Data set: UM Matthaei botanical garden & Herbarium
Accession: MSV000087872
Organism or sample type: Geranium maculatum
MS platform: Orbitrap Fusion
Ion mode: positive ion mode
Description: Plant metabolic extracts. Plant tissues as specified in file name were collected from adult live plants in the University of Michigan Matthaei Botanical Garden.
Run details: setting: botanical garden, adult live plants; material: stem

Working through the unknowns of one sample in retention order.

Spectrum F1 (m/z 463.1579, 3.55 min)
(205.0476,18) <C9H10NaO4+>,
(266.0766,12) <C11H15NaO6+•>,
(267.0834,2) <C11H16NaO6+>,
(333.7896,3),
(333.8342,5),
(333.8678,2),
(463.1579,100) <C21H28NaO10+ (precursor)>
-> [M+Na]+ of C21H28O10; best candidate, uncertain: COc1cc(C(O)C(CO)Oc2c(OC)cc(C(O)C(O)CO)cc2OC)ccc1O.
Possible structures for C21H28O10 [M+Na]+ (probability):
- 0.58 COc1cc(C(O)C(CO)Oc2c(OC)cc(C(O)C(O)CO)cc2OC)ccc1O
- 0.42 not listed

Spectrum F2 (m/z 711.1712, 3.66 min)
(163.0390,3),
(259.0603,100) <C14H11O5+>,
(271.0601,7) <C15H11O5+>,
(283.0602,3),
(299.0559,13) <C16H11O6+>,
(301.0716,5) <C16H13O6+>,
(333.8096,4),
(333.8460,7),
(357.1323,3),
(379.0806,23) <C21H15O7+>,
(393.1001,5),
(403.0797,4),
(407.0763,66) <C22H15O8+>,
(419.0761,8) <C23H15O8+>,
(421.0917,56) <C23H17O8+>,
(541.1145,13) <C30H21O10+>,
(559.1249,13) <C30H23O11+>,
(711.1688,24) <C38H31O14+ (precursor)>
-> Tentative composition C38H31O14+.

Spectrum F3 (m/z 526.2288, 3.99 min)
(111.9137,2),
(137.0600,19) <C8H9O2+>,
(149.0598,4),
(151.0754,24) <C9H11O2+>,
(163.0742,2),
(175.0751,12) <C11H11O2+>,
(193.0860,3),
(193.1613,2),
(267.1023,2),
(271.0960,11) <C16H15O4+>,
(273.1119,14) <C16H17O4+>,
(281.1176,3),
(287.1276,2),
(292.9392,2),
(299.1281,32) <C18H19O4+>,
(317.1385,100) <C18H21O5+>,
(384.1562,2)
-> Tentatively 4,7'-Epoxy-3'-methoxy-4',5,9,9'-lignanetetrol 9'-glucoside, COc1cc(C2Oc3c(O)cc(CCCO)cc3C2COC2OC(CO)C(O)C(O)C2O)ccc1O or a related isomer (C25H32O11, [M+NH4]+). Class: 2-arylbenzofuran flavonoids.
Possible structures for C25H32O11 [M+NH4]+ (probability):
- 0.28 4,7'-Epoxy-3'-methoxy-4',5,9,9'-lignanetetrol 9'-glucoside, COc1cc(C2Oc3c(O)cc(CCCO)cc3C2COC2OC(CO)C(O)C(O)C2O)ccc1O
- 0.04 Massonianoside D, COc1cc(C2Oc3c(O)cc(CCCO)cc3C2CO)ccc1OC1OC(CO)C(O)C(O)C1O
- 0.68 not listed

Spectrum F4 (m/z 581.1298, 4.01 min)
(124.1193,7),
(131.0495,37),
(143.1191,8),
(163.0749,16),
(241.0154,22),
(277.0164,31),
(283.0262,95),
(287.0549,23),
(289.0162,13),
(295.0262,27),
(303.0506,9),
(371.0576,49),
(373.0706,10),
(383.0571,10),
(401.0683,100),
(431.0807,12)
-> Mass differences fit C6H12O6 to 401.0683. Ranked ion formulas (unconfirmed): C24H30NaO13S+ (93% of fragment height). The first would be C24H30O13S as [M+Na]+. If C24H30NaO13S+: assigned ions: 373.0706 C17H18NaO6S+, 241.0154 C8H10NaO5S+, 163.0749 C10H11O2+, 131.0495 C9H7O+. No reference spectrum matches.

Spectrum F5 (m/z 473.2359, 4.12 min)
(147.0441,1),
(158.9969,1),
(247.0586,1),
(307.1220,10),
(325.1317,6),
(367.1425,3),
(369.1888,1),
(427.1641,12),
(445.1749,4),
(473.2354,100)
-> Ion formula C21H38NaO10+; adduct and structure open. A better scan would help confirm this.

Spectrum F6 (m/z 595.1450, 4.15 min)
(90.0956,8),
(127.1253,8),
(129.0551,11) <C6H9O3+>,
(200.0983,9),
(203.0563,10) <C8H11O6+>,
(287.0538,16) <C15H11O6+>,
(300.1594,9),
(303.0499,64) <C15H11O7+>,
(333.8620,14),
(333.9269,11),
(350.1843,9),
(385.0728,100) <C23H13O6+>,
(399.0695,14) <C20H15O9+>,
(403.0800,11) <C23H15O7+>,
(415.0826,47) <C24H15O7+>,
(445.0906,12) <C25H17O8+>,
(547.1216,17) <C29H23O11+>
-> Tentative composition C30H27O13+.

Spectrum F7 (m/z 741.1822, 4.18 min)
(123.0442,11) <C7H7O2+>,
(137.0235,7) <C7H5O3+>,
(139.0389,10) <C7H7O3+>,
(163.0390,42) <C9H7O3+>,
(179.0340,93) <C9H7O4+>,
(247.0601,20) <C13H11O5+>,
(289.0707,100) <C15H13O6+ (piece *c1c(O)cc(O)c2c1OC(c1ccc(O)c(O)c1)C(O)C2)>,
(313.0695,9) <C17H13O6+>,
(323.0549,7) <C18H11O6+>,
(341.0660,14) <C18H13O7+>,
(391.0815,11) <C22H15O7+>,
(409.0927,18) <C22H17O8+>,
(433.0927,22) <C24H17O8+>,
(437.0859,11) <C23H17O9+>,
(449.0866,9) <C24H17O9+>,
(451.1031,32) <C24H19O9+>,
(461.0891,8) <C25H17O9+>,
(571.1238,18) <C31H23O11+>
-> Likely cinchonain IIa, O=C1CC(c2ccc(O)c(O)c2)c2c(cc(O)c3c2OC(c2ccc(O)c(O)c2)C(O)C3c2c(O)cc(O)c3c2OC(c2ccc(O)c(O)c2)C(O)C3)O1 (C39H32O15, [M+H]+). Class: Flavonoids.
Possible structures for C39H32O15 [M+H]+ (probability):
- 0.75 cinchonain IIa, O=C1CC(c2ccc(O)c(O)c2)c2c(cc(O)c3c2OC(c2ccc(O)c(O)c2)C(O)C3c2c(O)cc(O)c3c2OC(c2ccc(O)c(O)c2)C(O)C3)O1
- 0.25 not listed

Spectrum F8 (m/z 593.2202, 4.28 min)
(113.0214,1) <C3H6NaO3+>,
(185.0422,2) <C6H10NaO5+>,
(201.0368,3) <C6H10NaO6+>,
(203.0527,14) <C6H12NaO6+>,
(234.0864,10) <C11H15NaO4+•>,
(235.0943,4) <C11H16NaO4+>,
(303.0501,1) <C15H11O7+>,
(381.1160,3) <C16H22NaO9+>,
(383.1466,7) <C20H24NaO6+>,
(413.1581,1) <C21H26NaO7+>,
(563.2100,1) <C26H36NaO12+>,
(593.2205,100) <C27H38NaO13+ (precursor)>
-> Tentatively Rourinoside, COc1cc(C(OC2OC(CO)C(O)C(O)C2O)C(CO)Oc2c(OC)cc(CCCO)cc2OC)ccc1O or a related isomer (C27H38O13, [M+Na]+). Class: Lignan glycosides.
Possible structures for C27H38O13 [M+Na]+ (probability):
- 0.42 Rourinoside, COc1cc(C(OC2OC(CO)C(O)C(O)C2O)C(CO)Oc2c(OC)cc(CCCO)cc2OC)ccc1O
- 0.58 not listed

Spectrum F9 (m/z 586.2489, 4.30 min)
(93.0340,5) <C6H5O+>,
(121.0650,3),
(131.0494,2),
(137.0598,7) <C8H9O2+>,
(149.0599,9) <C9H9O2+>,
(153.0913,5) <C9H13O2+>,
(161.0600,2),
(163.0755,12) <C10H11O2+>,
(177.0546,15) <C10H9O3+>,
(179.0701,3),
(181.0859,16) <C10H13O3+>,
(193.0865,3),
(209.0809,100) <C11H13O4+>,
(211.0968,3),
(217.0854,2),
(339.1234,4),
(371.1500,2),
(373.1631,3)
-> Tentatively Citrusin B, COc1cc(C(O)C(CO)Oc2c(OC)cc(C=CCO)cc2OC)ccc1OC1OC(CO)C(O)C(O)C1O or a related isomer (C27H36O13, [M+NH4]+).
Possible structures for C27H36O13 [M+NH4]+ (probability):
- 0.30 Citrusin B, COc1cc(C(O)C(CO)Oc2c(OC)cc(C=CCO)cc2OC)ccc1OC1OC(CO)C(O)C(O)C1O
- 0.11 Guaiacylglycerol beta-sinapyl ether 7-O-glucoside, COc1cc(C(OC2OC(CO)C(O)C(O)C2O)C(CO)Oc2c(OC)cc(C=CCO)cc2OC)ccc1O
- 0.03 COc1cc(C(O)C(CO)Oc2c(OC)cc(C=CCOC3OC(CO)C(O)C(O)C3O)cc2OC)ccc1O
- 0.56 not listed

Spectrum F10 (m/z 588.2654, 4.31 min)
(85.0290,3),
(127.0391,3),
(131.0494,7) <C9H7O+>,
(137.0598,13) <C8H9O2+>,
(145.0498,2),
(147.0444,1),
(151.0755,1),
(163.0754,35) <C10H11O2+>,
(167.0705,2),
(177.0545,3),
(179.0701,8) <C10H11O3+>,
(191.0696,1),
(193.0860,22) <C11H13O3+>,
(211.0965,100) <C11H15O4+>,
(213.1121,4) <C11H17O4+>,
(341.1392,10),
(373.1650,6),
(375.1817,1)
-> Tentatively COc1cc(C(O)C(CO)Oc2c(OC)cc(CCCO)cc2OC)ccc1OC1OC(CO)C(O)C(O)C1O or a related isomer (C27H38O13, [M+NH4]+). Class: Lignan glycosides.

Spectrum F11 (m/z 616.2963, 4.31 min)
(63.8939,2),
(127.9055,2),
(137.0599,6) <C8H9O2+>,
(163.0755,8) <C10H11O2+>,
(179.0703,2),
(193.0858,18) <C11H13O3+>,
(211.0967,100) <C11H15O4+>,
(213.1116,3),
(341.1383,13),
(373.1637,7),
(457.7114,3),
(485.1281,3)
-> Ion C29H46NO13+, likely [M+NH4]+ of C29H42O13; structure open. A better scan would help confirm this.

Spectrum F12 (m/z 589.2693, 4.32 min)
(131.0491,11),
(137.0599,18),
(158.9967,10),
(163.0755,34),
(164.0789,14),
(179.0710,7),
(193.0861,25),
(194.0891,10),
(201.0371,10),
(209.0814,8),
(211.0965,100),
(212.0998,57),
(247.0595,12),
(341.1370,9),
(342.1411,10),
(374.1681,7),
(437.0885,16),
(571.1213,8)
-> Ion C27H42NO13+, likely [M+NH4]+ of C27H38O13; structure open. The selected precursor is its M+1 isotope peak.

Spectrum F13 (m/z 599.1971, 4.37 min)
(107.0496,100) <C7H7O+>,
(301.0708,22) <C16H13O6+>,
(329.1019,36) <C18H17O6+>,
(341.1017,34) <C19H17O6+>,
(353.1017,60),
(365.1013,44),
(383.1124,64),
(395.1124,73),
(407.1128,65),
(413.1219,23),
(419.1122,55) <C24H19O7+>,
(425.1234,26),
(431.1341,74) <C22H23O9+>,
(449.1228,47) <C25H21O8+>,
(461.1243,35),
(467.1326,23) <C25H23O9+>,
(479.1335,34) <C26H23O9+>,
(497.1437,40) <C26H25O10+>
-> [M+H]+ of C27H34O15; best candidate, uncertain: Phloretin + C-Hex, C-Hex, O=C(CCc1ccc(O)cc1)c1c(O)c(C2OC(CO)C(O)C(O)C2O)c(O)c(C2OC(CO)C(O)C(O)C2O)c1O. Class: Linear 1,3-diarylpropanoids.
Possible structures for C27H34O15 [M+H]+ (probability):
- 0.52 Phloretin + C-Hex, C-Hex, O=C(CCc1ccc(O)cc1)c1c(O)c(C2OC(CO)C(O)C(O)C2O)c(O)c(C2OC(CO)C(O)C(O)C2O)c1O
- 0.03 O=C(CCc1cc(C2OC(CO)C(O)C(O)C2O)c(O)c(C2OC(CO)C(O)C(O)C2O)c1)c1c(O)cc(O)cc1O
- 0.45 not listed

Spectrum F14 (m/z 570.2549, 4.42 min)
(145.0489,3),
(162.0766,2),
(167.0701,8) <C9H11O3+>,
(181.0860,26) <C10H13O3+>,
(189.0913,18) <C12H13O2+>,
(207.1019,8) <C12H15O3+>,
(219.1013,27) <C13H15O3+>,
(257.1199,2),
(272.8496,2),
(285.1123,8) <C17H17O4+>,
(311.1268,4) <C19H19O4+>,
(315.1228,7) <C18H19O5+>,
(317.1387,20) <C18H21O5+>,
(329.1414,3),
(331.1543,6) <C19H23O5+>,
(343.1540,29) <C20H23O5+>,
(361.1642,100) <C20H25O6+>,
(373.1631,2)
-> Tentatively COc1cc(C2Oc3c(OC)cc(CCCO)cc3C2COC2OC(CO)C(O)C(O)C2O)cc(OC)c1O or a related isomer (C27H36O12, [M+NH4]+). Class: 2-arylbenzofuran flavonoids.

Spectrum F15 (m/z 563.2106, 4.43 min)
(82.9213,1),
(201.0372,6) <C6H10NaO6+>,
(203.0526,5) <C6H12NaO6+>,
(234.0865,10) <C11H15NaO4+•>,
(235.0943,10) <C11H16NaO4+>,
(237.8377,1),
(333.8397,3),
(333.8795,3),
(353.1363,4) <C19H22NaO5+>,
(369.1281,1),
(563.2104,100) <C26H36NaO12+ (precursor)>
-> Tentative composition C26H36NaO12+.

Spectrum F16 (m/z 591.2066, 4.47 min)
(158.9966,5),
(193.0860,20) <C11H13O3+>,
(194.0892,6),
(211.0965,100) <C11H15O4+>,
(212.1000,33),
(213.1021,4),
(290.0911,21) <C17H15NaO3+•>,
(291.0932,8),
(380.1381,3),
(381.1368,3),
(399.1122,5),
(417.1232,6),
(418.1245,4),
(447.1345,3),
(459.1311,5),
(460.1360,6),
(470.6711,6),
(591.2050,40) <C27H36NaO13+ (precursor)>
-> Tentative composition C27H36NaO13+. A better scan would help confirm this.

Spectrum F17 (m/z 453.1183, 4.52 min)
(123.0443,29) <C7H7O2+>,
(137.0235,13) <C7H5O3+>,
(147.0441,10) <C9H7O2+>,
(163.0390,11) <C9H7O3+>,
(165.0549,13) <C9H9O3+>,
(191.0340,100) <C10H7O4+>,
(203.0336,9) <C11H7O4+>,
(207.0654,6) <C11H11O4+>,
(221.0448,4) <C11H9O5+>,
(233.0439,5) <C12H9O5+>,
(259.0603,4) <C14H11O5+>,
(301.0708,38) <C16H13O6+>,
(313.0709,20) <C17H13O6+>,
(317.0662,11) <C16H13O7+>,
(343.0813,64) <C18H15O7+>,
(411.1079,18) <C22H19O8+>,
(435.1078,5) <C24H19O8+>,
(453.1181,5) <C24H21O9+ (precursor)>
-> [M+H]+ of C24H20O9; best candidate, uncertain: Cinchonain-Ib, O=C1CC(c2ccc(O)c(O)c2)c2c(cc(O)c3c2OC(c2ccc(O)c(O)c2)C(O)C3)O1. Class: Flavonoids.
Possible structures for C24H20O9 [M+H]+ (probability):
- 0.67 Cinchonain-Ib, O=C1CC(c2ccc(O)c(O)c2)c2c(cc(O)c3c2OC(c2ccc(O)c(O)c2)C(O)C3)O1
- 0.05 cinchonain Id, O=C1CC(c2ccc(O)c(O)c2)c2c(O)cc3c(c2O1)CC(O)C(c1ccc(O)c(O)c1)O3
- 0.04 O=C1CC(c2ccc(O)c(O)c2)c2c(cc3c(c2O)CC(O)C(c2ccc(O)c(O)c2)O3)O1
- 0.24 not listed

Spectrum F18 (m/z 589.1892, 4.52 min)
(83.0109,1),
(95.0109,1) <C3H4NaO2+>,
(113.0212,2) <C3H6NaO3+>,
(157.0472,1),
(184.0337,1),
(185.0422,6) <C6H10NaO5+>,
(201.0369,22) <C6H10NaO6+>,
(202.0448,1),
(202.0604,1),
(217.0474,1) <C10H10NaO4+>,
(219.0633,3) <C10H12NaO4+>,
(232.0705,5) <C11H13NaO4+•>,
(275.0525,2) <C12H12NaO6+>,
(289.0699,1),
(363.1041,2) <C16H20NaO8+>,
(379.0999,14) <C16H20NaO9+>,
(558.1710,1),
(589.1892,100) <C27H34NaO13+ (precursor)>
-> Ion C27H34NaO13+, likely [M+Na]+ of C27H34O13; structure open.

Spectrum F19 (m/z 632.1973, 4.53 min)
(123.0442,7) <C7H7O2+>,
(147.0440,3),
(165.0549,7) <C9H9O3+>,
(191.0339,42) <C10H7O4+>,
(203.0346,3),
(301.0708,100) <C16H13O6+>,
(313.0705,3),
(317.0669,2),
(343.0813,87) <C18H15O7+>,
(435.1102,3),
(453.1187,20) <C24H21O9+>
-> Tentatively O=C1CC(c2ccc(OC3OC(CO)C(O)C(O)C3O)c(O)c2)c2c(O)cc3c(c2O1)CC(O)C(c1ccc(O)c(O)c1)O3 or a related isomer (C30H30O14, [M+NH4]+).
Possible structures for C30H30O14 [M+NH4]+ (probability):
- 0.07 O=C1CC(c2ccc(OC3OC(CO)C(O)C(O)C3O)c(O)c2)c2c(O)cc3c(c2O1)CC(O)C(c1ccc(O)c(O)c1)O3
- 0.06 Cinchonain Id 7-glucoside, O=C1CC(c2ccc(O)c(O)c2)c2c(OC3OC(CO)C(O)C(O)C3O)cc3c(c2O1)CC(O)C(c1ccc(O)c(O)c1)O3
- 0.87 not listed

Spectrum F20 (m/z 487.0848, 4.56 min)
(89.0161,1),
(177.2254,1),
(185.0420,10) <C6H10NaO5+>,
(235.8658,1),
(324.0245,2) <C15H9NaO7+•>,
(325.0321,12) <C15H10NaO7+>,
(487.0856,100) <C21H20NaO12+ (precursor)>
-> Tentatively Hyperoside, O=c1c(OC2OC(CO)C(O)C(O)C2O)c(-c2ccc(O)c(O)c2)oc2cc(O)cc(O)c12 or a related isomer (C21H20O12, [M+Na]+).
Possible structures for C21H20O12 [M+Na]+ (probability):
- 0.65 Hyperoside, O=c1c(OC2OC(CO)C(O)C(O)C2O)c(-c2ccc(O)c(O)c2)oc2cc(O)cc(O)c12
- 0.08 Isoquercitroside, O=c1c(OC2OC(C(O)CO)C(O)C2O)c(-c2ccc(O)c(O)c2)oc2cc(O)cc(O)c12
- 0.27 not listed

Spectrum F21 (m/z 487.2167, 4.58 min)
(82.9184,1),
(107.9872,1),
(169.8650,1),
(176.9282,1),
(185.0420,6) <C6H10NaO5+>,
(255.0686,3),
(283.0002,1),
(307.0974,2),
(325.0329,7),
(325.1109,3) <C10H22NaO10+>,
(333.0791,14) <C11H18NaO10+>,
(333.8330,2),
(333.8717,3),
(421.2066,1),
(436.1615,1),
(476.5239,1),
(487.2149,100) <C21H36NaO11+ (precursor)>
-> Tentative composition C21H36NaO11+. A better scan would help confirm this.

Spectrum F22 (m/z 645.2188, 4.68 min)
(85.0290,3),
(97.0288,3),
(127.0397,4),
(137.0598,13) <C8H9O2+>,
(151.0754,5) <C9H11O2+>,
(153.0183,100) <C7H5O4+>,
(171.0290,14) <C7H7O5+>,
(285.0608,4),
(285.1122,3),
(287.1264,5),
(297.0600,9) <C13H13O8+>,
(311.1269,3),
(313.1441,5) <C19H21O4+>,
(315.0699,8) <C13H15O9+>,
(331.1530,6) <C19H23O5+>,
(341.1392,3),
(343.1557,3),
(421.1655,4)
-> Tentative composition C32H37O14+.

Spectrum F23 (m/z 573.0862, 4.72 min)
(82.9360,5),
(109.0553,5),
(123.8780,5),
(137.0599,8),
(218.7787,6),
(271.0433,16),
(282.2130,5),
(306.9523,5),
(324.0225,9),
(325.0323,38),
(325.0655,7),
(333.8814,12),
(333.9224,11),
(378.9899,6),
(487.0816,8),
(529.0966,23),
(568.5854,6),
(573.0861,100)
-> Tentatively Quercetin 3-O-malonylglucoside, O=C(O)CC(=O)OCC1OC(Oc2c(-c3ccc(O)c(O)c3)oc3cc(O)cc(O)c3c2=O)C(O)C(O)C1O or a related isomer (C24H22O15, [M+Na]+).

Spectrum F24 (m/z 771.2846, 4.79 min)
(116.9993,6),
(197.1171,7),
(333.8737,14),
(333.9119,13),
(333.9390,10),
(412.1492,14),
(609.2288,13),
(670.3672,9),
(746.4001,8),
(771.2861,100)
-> Ion formula C37H48NaO16+; adduct and structure open. A better scan would help confirm this.

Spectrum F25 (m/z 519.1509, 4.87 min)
(85.0292,5) <C4H5O2+>,
(137.0599,3),
(161.0599,5) <C10H9O2+>,
(162.0681,3),
(167.0558,3),
(179.0345,12) <C9H7O4+>,
(299.0621,7) <C9H15O11+>,
(307.0604,28) <C18H11O5+>,
(314.7789,2),
(327.0877,4),
(333.9095,9),
(339.0865,50) <C19H15O6+>,
(344.9732,4),
(357.0971,100) <C19H17O7+>,
(357.1410,5),
(385.9172,2),
(387.2308,2),
(421.2276,3)
-> Ion C25H27O12+, likely [M+H]+ of C25H26O12; structure open. Class: Coumarinolignans.
